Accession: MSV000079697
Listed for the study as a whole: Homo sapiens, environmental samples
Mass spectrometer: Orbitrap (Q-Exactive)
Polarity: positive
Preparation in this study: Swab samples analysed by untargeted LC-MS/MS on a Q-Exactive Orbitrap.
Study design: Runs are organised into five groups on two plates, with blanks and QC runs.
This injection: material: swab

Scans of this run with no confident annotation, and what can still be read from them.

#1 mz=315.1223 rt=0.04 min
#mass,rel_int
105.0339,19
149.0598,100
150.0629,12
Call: Likely Diethylene glycol dibenzoate, O=C(OCCOCCOC(=O)c1ccccc1)c1ccccc1 or a close isomer (C18H18O5, [M+H]+). Confidence 0.89.
Chance of each structure for C18H18O5 [M+H]+: Diethylene glycol dibenzoate, O=C(OCCOCCOC(=O)c1ccccc1)c1ccccc1: 0.42; none of these: 0.58
Peak assignments: 105.0339 C7H5O+; 149.0598 C9H9O2+

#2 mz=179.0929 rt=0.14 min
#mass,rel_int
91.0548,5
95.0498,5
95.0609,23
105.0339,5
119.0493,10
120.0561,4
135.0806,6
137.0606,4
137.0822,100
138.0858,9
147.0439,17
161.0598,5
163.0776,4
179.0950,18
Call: Best ion formula, uncertain: C8H11N4O+. A better scan would help confirm this. Confidence 0.78.
Peak assignments: 95.0498 C6H7O+ loss of C2H4N4; 95.0609 C5H7N2+ loss of C3H4N2O; 120.0561 C6H6N3+ loss of C2H5NO; 137.0822 C6H9N4+ loss of C2H2O

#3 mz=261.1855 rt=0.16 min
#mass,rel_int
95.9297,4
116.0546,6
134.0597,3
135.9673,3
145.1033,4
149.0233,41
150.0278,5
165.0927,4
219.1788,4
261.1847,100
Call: Best ion formula, uncertain: C17H25O2+. A better scan would help confirm this.

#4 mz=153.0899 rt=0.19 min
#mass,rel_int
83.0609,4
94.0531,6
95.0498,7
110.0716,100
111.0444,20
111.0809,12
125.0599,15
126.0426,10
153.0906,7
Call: Ion C9H13O2+, likely [M+H]+ of C9H12O2; structure open.

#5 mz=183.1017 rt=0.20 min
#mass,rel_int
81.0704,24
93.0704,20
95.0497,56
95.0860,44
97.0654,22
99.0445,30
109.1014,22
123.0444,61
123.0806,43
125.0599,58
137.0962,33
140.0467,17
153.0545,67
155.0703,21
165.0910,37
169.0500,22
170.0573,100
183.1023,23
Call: Ion C10H15O3+, likely [M+H]+ of C10H14O3; structure open. Confidence 0.85.
Peak assignments: 81.0704 C6H9+; 93.0704 C7H9+ loss of C3H6O3; 95.0497 C6H7O+ loss of C4H8O2; 95.0860 C7H11+ loss of C3H4O3; 97.0654 C6H9O+ loss of C4H6O2; 99.0445 C5H7O2+ loss of C5H8O; 109.1014 C8H13+ loss of C2H2O3; 123.0444 C7H7O2+ loss of C3H8O; 125.0599 C7H9O2+ loss of C3H6O; 137.0962 C9H13O+ loss of CH2O2; 140.0467 C7H8O3+•; 153.0545 C8H9O3+ loss of C2H6; 155.0703 C8H11O3+ loss of C2H4; 165.0910 C10H13O2+ loss of H2O; 183.1023 C10H15O3+ (precursor)

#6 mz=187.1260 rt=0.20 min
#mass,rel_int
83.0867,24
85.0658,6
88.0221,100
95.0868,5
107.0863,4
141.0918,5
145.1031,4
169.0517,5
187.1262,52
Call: Tentatively 3-cyclohexyl-1,1-dimethylthiourea, CN(C)C(=S)NC1CCCCC1 (C9H18N2S, [M+H]+). Confidence 0.65.
Chance of each structure for C9H18N2S [M+H]+: 3-cyclohexyl-1,1-dimethylthiourea, CN(C)C(=S)NC1CCCCC1: 0.65; none of these: 0.35
Peak assignments: 88.0221 C3H6NS+ loss of C6H13N; 107.0863 C8H11+ loss of CH8N2S; 187.1262 C9H19N2S+ (precursor)

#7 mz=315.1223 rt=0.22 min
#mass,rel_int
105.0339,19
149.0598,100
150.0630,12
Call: Likely Diethylene glycol dibenzoate, O=C(OCCOCCOC(=O)c1ccccc1)c1ccccc1 or a close isomer (C18H18O5, [M+H]+). Confidence 0.89.
Chance of each structure for C18H18O5 [M+H]+: Diethylene glycol dibenzoate, O=C(OCCOCCOC(=O)c1ccccc1)c1ccccc1: 0.42; none of these: 0.58
Peak assignments: 105.0339 C7H5O+; 149.0598 C9H9O2+

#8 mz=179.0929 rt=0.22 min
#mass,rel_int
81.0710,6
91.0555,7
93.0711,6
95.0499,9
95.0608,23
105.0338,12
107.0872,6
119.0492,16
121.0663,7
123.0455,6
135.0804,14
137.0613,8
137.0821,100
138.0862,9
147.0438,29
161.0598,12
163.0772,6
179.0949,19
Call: Best ion formula, uncertain: C8H11N4O+. A better scan would help confirm this. Confidence 0.78.
Peak assignments: 95.0499 C6H7O+ loss of C2H4N4; 95.0608 C5H7N2+ loss of C3H4N2O; 137.0821 C6H9N4+ loss of C2H2O; 179.0949 C8H11N4O+ (precursor)
